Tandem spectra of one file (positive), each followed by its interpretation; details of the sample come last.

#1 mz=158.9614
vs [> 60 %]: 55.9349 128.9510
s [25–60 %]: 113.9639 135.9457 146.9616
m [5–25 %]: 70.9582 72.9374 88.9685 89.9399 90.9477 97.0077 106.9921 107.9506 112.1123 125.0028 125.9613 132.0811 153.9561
Likely inorganic or metal-containing ion. (p = 0.80). Elutes at 66 s.

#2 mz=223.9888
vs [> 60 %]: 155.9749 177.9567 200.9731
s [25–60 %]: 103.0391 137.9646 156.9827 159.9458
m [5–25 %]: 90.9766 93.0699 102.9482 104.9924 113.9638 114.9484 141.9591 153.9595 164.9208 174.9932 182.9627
Likely inorganic or metal-containing ion. (p = 0.80). Elutes at 66 s.

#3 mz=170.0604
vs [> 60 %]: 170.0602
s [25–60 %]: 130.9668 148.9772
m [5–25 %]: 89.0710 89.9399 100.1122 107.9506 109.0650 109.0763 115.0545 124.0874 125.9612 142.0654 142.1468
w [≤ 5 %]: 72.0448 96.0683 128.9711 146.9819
The ion is C11H8NO+. This scan alone may not settle the call. Much of the strong signal is not assigned to this ion. Elutes at 62 s.

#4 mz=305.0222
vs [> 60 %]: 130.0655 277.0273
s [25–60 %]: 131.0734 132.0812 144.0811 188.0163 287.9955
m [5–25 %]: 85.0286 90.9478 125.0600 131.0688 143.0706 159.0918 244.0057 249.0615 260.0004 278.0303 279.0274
Reads as iron adduct ion (FeC12H13N2O4+). (p = 0.71). Elutes at 63 s.

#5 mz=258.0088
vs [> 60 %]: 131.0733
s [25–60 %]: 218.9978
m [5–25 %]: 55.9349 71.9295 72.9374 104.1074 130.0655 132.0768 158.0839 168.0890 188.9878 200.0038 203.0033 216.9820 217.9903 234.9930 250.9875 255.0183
Reads as iron adduct ion (FeC11H10N2O2+). (p = 0.83). Elutes at 62 s.

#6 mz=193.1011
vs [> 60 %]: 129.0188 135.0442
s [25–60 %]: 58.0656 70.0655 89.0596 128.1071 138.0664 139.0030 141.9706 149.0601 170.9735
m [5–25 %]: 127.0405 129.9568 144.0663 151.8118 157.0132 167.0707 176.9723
Low-mass fragments fit 128.1071 C7H14NO+, 89.0596 C4H9O2+, 70.0655 C4H8N+, 58.0656 C3H8N+. Commonly read as 89.0596 (polyethylene glycol unit), 70.0655 (proline immonium), though other structures fit. No confident formula. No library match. Elutes at 65 s.

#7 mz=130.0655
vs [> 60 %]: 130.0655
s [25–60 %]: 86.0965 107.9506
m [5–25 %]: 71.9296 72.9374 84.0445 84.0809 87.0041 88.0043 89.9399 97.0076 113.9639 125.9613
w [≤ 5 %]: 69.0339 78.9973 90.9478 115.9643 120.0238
Best ion formula, uncertain: C9H8N+. Another ion of the same compound would help confirm this. Much of the strong signal is not assigned to this ion. Elutes at 64 s.

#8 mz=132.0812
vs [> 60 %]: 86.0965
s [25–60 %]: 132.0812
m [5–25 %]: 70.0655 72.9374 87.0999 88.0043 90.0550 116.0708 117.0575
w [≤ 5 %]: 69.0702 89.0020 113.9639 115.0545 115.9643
Best ion formula, uncertain: C9H10N+. Much of the strong signal is not assigned to this ion. Elutes at 61 s.

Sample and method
Source: Homo sapiens
Mass spectrometer: Q Exactive
Study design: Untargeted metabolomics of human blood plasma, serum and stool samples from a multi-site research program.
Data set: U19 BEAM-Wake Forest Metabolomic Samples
Keywords: Serum, Plasma, Fecal
Accession: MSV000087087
